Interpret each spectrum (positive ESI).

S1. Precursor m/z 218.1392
> 40 %: m/z 54.0204 66.0221 81.0324 81.0440 [C4H5N2+] 82.0395 [C3H4N3+] 108.0416 135.0543
10–40 %: m/z 53.0377 [C4H5+] 65.0375 [C5H5+] 70.0398
Result: Ion formula probably C11H16N5+. (p = 0.61). It comes off at 1.1 min.

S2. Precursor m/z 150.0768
> 40 %: m/z 51.0234 54.0205
10–40 %: m/z 52.0163 53.0112 55.0291 [C2H3N2+ (loss of C4H5N3)] 57.0422 77.0395 81.0285
≤ 10 %: m/z 65.0140 [C3HN2+ (loss of C3H7N3)] 65.0363
Result: Tentatively 3-methyladenine, Cn1cnc(=N)c2nc[nH]c21 or a related isomer (C6H7N5, [M+H]+). (p = 0.51). It comes off at 1.1 min.
Structure candidates for C6H7N5 [M+H]+, most likely first: 3-methyladenine, Cn1cnc(=N)c2nc[nH]c21 0.33; CNc1ncnc2nc[nH]c12 0.08; other 0.59

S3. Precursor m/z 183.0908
> 40 %: m/z 63.0230 [C5H3+] 65.0372 [C5H5+] 89.0378 [C7H5+ (loss of C5H6N2)] 115.0533 [C9H7+ (loss of C3H4N2)]
10–40 %: m/z 51.0233 [C4H3+] 62.0153 75.0222 88.0315 113.0363 114.0472
Result: [M+H]+ of C12H10N2; best candidate, uncertain: Harman, Cc1nccc2c1[nH]c1ccccc12. (p = 0.53). It comes off at 1.1 min.
Structure candidates for C12H10N2 [M+H]+, most likely first: Harman, Cc1nccc2c1[nH]c1ccccc12 0.53; Marinoquinoline A, Cc1nc2ccccc2c2cc[nH]c12 0.03; other 0.44

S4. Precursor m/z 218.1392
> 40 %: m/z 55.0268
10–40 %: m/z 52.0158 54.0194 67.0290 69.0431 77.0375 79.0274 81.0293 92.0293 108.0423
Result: Low-mass fragments fit 69.0431 C3H5N2+, 67.0290 C3H3N2+. It comes off at 1.1 min.

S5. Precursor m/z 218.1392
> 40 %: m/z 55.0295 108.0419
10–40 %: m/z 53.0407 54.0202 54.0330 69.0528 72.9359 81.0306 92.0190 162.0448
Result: Candidate ion formulas, none certain: C11H16N5+ (57% of fragment height). Top candidate: [M+H]+ of C11H15N5. Assuming C11H16N5+: fragment formulas: 55.0295 C2H3N2+, 54.0330 C3H4N+. It comes off at 1.1 min.

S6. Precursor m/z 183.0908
> 40 %: m/z 63.0221 [C5H3+] 89.0383 [C7H5+ (loss of C5H6N2)]
10–40 %: m/z 51.0223 [C4H3+] 64.0263 65.0388 [C5H5+] 75.0219 88.0301 113.0370 [C9H5+ (loss of C3H6N2)] 115.0550 [C9H7+ (loss of C3H4N2)] 127.0522 [C10H7+ (loss of C2H4N2)]
Result: [M+H]+ of C12H10N2; best candidate, uncertain: Harman, Cc1nccc2c1[nH]c1ccccc12. (p = 0.52). It comes off at 1.1 min.
Structure candidates for C12H10N2 [M+H]+, most likely first: Harman, Cc1nccc2c1[nH]c1ccccc12 0.52; Marinoquinoline A, Cc1nc2ccccc2c2cc[nH]c12 0.03; other 0.45

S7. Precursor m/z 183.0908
> 40 %: m/z 63.0220 [C5H3+] 65.0373 [C5H5+] 75.0224 77.0370 [C6H5+] 89.0382 [C7H5+ (loss of C5H6N2)]
10–40 %: m/z 64.0261 90.0428 127.0517 128.0552 140.0487 [C10H6N+ (loss of C2H5N)]
Result: [M+H]+ of C12H10N2; best candidate, uncertain: Harman, Cc1nccc2c1[nH]c1ccccc12. (p = 0.52). It comes off at 1.1 min.
Structure candidates for C12H10N2 [M+H]+, most likely first: Harman, Cc1nccc2c1[nH]c1ccccc12 0.52; Marinoquinoline A, Cc1nc2ccccc2c2cc[nH]c12 0.03; other 0.45

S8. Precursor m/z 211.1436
> 40 %: m/z 70.0640 [C4H8N+]
10–40 %: m/z 55.0169 [C3H3O+] 68.0494 [C4H6N+]
≤ 10 %: m/z 54.0400 55.0539 [C4H7+] 57.0202 69.0448 [C3H5N2+] 71.0684 81.0403 178.0740
Result: Tentatively Cyclo(proline-leucine), CC(C)CC1NC(=O)C2CCCN2C1=O or a related isomer (C11H18N2O2, [M+H]+). (p = 0.55). It comes off at 1.1 min.
Structure candidates for C11H18N2O2 [M+H]+, most likely first: Cyclo(proline-leucine), CC(C)CC1NC(=O)C2CCCN2C1=O 0.55; other 0.45

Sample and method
Species: Antarctic bacteria
Acquired on: Agilent QTOF
This injection: medium: M1
Dataset: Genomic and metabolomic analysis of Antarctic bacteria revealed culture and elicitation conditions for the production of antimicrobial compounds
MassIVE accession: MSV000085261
